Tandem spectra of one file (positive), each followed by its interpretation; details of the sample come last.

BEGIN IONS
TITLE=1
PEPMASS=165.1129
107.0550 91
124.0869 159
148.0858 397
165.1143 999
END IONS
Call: The ion is C8H13N4+. A better scan would help confirm this. Elutes at 874 s.
Peak formulas, by exact mass: m/z 165.1143 C8H13N4+ precursor; m/z 148.0858 C8H10N3+; m/z 124.0869 C6H10N3+

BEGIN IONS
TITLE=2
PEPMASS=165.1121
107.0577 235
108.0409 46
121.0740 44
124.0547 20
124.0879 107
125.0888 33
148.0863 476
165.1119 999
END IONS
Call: C8H13N4+; most likely C8H12N4 as [M+H]+. No structure assigned. A better scan would help confirm this. Elutes at 875 s.
Peak formulas, by exact mass: m/z 165.1119 C8H13N4+ precursor; m/z 148.0863 C8H10N3+; m/z 124.0879 C6H10N3+

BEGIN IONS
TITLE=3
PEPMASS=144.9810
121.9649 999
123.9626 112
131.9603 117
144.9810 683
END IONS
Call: Likely inorganic or metal-containing ion. Elutes at 876 s.

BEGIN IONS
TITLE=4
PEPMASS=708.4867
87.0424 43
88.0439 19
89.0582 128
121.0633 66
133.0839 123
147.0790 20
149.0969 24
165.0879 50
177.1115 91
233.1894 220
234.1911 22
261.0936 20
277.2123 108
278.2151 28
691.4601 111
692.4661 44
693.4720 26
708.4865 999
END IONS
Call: Tentatively Octoxynol-11, CC(C)(C)CC(C)(C)c1ccc(OCCOCCOCCOCCOCCOCCOCCOCCOCCOCCOCCO)cc1 or a related isomer (C36H66O12, [M+NH4]+). Elutes at 876 s.
Possible structures for C36H66O12 [M+NH4]+ (probability): 0.12 Octoxynol-11, CC(C)(C)CC(C)(C)c1ccc(OCCOCCOCCOCCOCCOCCOCCOCCOCCOCCOCCO)cc1; 0.12 CCCCCCCCc1ccc(OCCOCCOCCOCCOCCOCCOCCOCCOCCOCCOCCO)cc1; 0.76 other
Peak formulas, by exact mass: m/z 708.4865 C36H70NO12+ precursor; m/z 691.4601 C36H67O12+; m/z 261.0936 C11H17O7+; m/z 233.1894 C16H25O+; m/z 177.1115 C8H17O4+; m/z 149.0969 C10H13O+; m/z 147.0790 C10H11O+; m/z 133.0839 C6H13O3+; m/z 121.0633 C8H9O+; m/z 89.0582 C4H9O2+; m/z 87.0424 C4H7O2+

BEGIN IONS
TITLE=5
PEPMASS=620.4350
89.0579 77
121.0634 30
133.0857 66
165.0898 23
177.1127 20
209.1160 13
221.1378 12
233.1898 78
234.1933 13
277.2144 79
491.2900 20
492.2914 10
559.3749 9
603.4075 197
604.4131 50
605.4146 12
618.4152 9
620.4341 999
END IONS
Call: [M+NH4]+ of C32H58O10; best candidate, uncertain: Igepal CA, CC(C)(C)CC(C)(C)c1ccc(OCCOCCOCCOCCOCCOCCOCCOCCOCCO)cc1. Likely class: Benzene and substituted derivatives. Elutes at 877 s.
Possible structures for C32H58O10 [M+NH4]+ (probability): 0.60 Igepal CA, CC(C)(C)CC(C)(C)c1ccc(OCCOCCOCCOCCOCCOCCOCCOCCOCCO)cc1; 0.13 CCCCCCCCc1ccc(OCCOCCOCCOCCOCCOCCOCCOCCOCCO)cc1; 0.27 other
Peak formulas, by exact mass: m/z 620.4341 C32H62NO10+ precursor; m/z 603.4075 C32H59O10+; m/z 277.2144 C18H29O2+; m/z 233.1898 C16H25O+; m/z 221.1378 C10H21O5+; m/z 209.1160 C12H17O3+; m/z 177.1127 C8H17O4+; m/z 165.0898 C10H13O2+; m/z 133.0857 C6H13O3+; m/z 121.0634 C8H9O+; m/z 89.0579 C4H9O2+

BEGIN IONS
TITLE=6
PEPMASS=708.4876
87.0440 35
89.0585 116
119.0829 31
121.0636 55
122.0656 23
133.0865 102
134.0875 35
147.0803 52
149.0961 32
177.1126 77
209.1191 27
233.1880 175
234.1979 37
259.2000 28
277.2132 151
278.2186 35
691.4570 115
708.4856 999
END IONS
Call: Best ion formula, uncertain: C36H70NO12+. Elutes at 877 s.
Peak formulas, by exact mass: m/z 708.4856 C36H70NO12+ precursor; m/z 691.4570 C36H67O12+; m/z 277.2132 C18H29O2+; m/z 233.1880 C16H25O+; m/z 177.1126 C8H17O4+; m/z 149.0961 C10H13O+; m/z 147.0803 C10H11O+; m/z 133.0865 C6H13O3+; m/z 121.0636 C8H9O+; m/z 89.0585 C4H9O2+; m/z 87.0440 C4H7O2+

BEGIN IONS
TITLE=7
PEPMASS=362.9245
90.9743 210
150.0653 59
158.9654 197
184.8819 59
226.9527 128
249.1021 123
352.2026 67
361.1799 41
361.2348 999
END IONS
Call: Likely inorganic or metal-containing ion. A better scan would help confirm this. Elutes at 877 s.

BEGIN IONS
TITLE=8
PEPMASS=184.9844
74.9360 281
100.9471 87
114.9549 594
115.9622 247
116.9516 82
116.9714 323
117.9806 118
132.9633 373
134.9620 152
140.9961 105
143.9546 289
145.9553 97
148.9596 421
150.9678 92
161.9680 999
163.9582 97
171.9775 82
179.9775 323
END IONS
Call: Likely inorganic or metal-containing ion. Elutes at 879 s.

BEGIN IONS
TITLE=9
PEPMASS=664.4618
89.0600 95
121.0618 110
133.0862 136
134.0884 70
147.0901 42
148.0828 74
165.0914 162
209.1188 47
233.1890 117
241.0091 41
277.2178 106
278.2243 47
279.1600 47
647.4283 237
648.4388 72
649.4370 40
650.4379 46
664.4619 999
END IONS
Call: [M+NH4]+ of C34H62O11; best candidate, uncertain: Oxtoxynol-10, CC(C)(C)CC(C)(C)c1ccc(OCCOCCOCCOCCOCCOCCOCCOCCOCCOCCO)cc1. Likely class: Benzene and substituted derivatives. A better scan would help confirm this. Elutes at 881 s.
Possible structures for C34H62O11 [M+NH4]+ (probability): 0.56 Oxtoxynol-10, CC(C)(C)CC(C)(C)c1ccc(OCCOCCOCCOCCOCCOCCOCCOCCOCCOCCO)cc1; 0.06 CCCCCCCCc1ccc(OCCOCCOCCOCCOCCOCCOCCOCCOCCOCCO)cc1; 0.04 CCCCCC(C)(C)c1ccc(OCCOCCOCCOCCOCCOCCOCCOCCOCCOCCO)cc1; 0.03 CC(C)(C)c1ccc(OCCOCCOCCOCCOCCOCCOCCOCCOCCOCCO)c(C(C)(C)C)c1; 0.31 other
Peak formulas, by exact mass: m/z 664.4619 C34H66NO11+ precursor; m/z 647.4283 C34H63O11+; m/z 279.1600 C16H23O4+; m/z 277.2178 C18H29O2+; m/z 233.1890 C16H25O+; m/z 165.0914 C10H13O2+; m/z 133.0862 C6H13O3+; m/z 89.0600 C4H9O2+

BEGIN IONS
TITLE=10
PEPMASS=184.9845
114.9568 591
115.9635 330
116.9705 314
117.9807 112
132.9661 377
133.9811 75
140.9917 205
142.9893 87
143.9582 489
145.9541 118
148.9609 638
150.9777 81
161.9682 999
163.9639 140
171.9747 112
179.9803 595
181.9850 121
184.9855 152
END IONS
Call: Likely inorganic or metal-containing ion. Elutes at 881 s.

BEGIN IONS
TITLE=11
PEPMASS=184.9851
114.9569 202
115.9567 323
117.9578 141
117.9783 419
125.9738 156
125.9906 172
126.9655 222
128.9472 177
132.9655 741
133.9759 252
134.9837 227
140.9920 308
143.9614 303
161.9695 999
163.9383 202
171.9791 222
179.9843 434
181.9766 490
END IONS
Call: Likely inorganic or metal-containing ion. A better scan would help confirm this. Elutes at 883 s.

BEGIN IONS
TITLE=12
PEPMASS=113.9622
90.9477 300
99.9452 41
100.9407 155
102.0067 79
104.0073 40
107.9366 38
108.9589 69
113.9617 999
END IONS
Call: Probably not a sample metabolite as such: iron adduct ion, FeC2H4NO+. A better scan would help confirm this. Elutes at 884 s.

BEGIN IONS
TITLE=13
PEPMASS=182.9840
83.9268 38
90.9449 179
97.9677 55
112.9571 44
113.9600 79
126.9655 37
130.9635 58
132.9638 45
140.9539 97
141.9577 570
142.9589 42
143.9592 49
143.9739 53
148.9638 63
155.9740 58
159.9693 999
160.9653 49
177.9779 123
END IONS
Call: Likely inorganic or metal-containing ion. Elutes at 885 s.

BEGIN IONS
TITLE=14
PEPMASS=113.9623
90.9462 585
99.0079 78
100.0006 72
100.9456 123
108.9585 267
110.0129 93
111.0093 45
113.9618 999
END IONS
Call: Likely inorganic or metal-containing ion. Elutes at 886 s.

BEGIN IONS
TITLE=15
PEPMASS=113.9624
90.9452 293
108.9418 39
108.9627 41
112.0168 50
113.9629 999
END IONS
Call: Likely inorganic or metal-containing ion. Elutes at 887 s.

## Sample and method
Organism: Citrus sinensis
Acquired on: maXis 4G
Sample: extract: ethanol (100%); material: leaf
Project: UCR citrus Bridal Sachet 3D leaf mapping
Keywords: citrus, orange, HLB, greening, leaf
MassIVE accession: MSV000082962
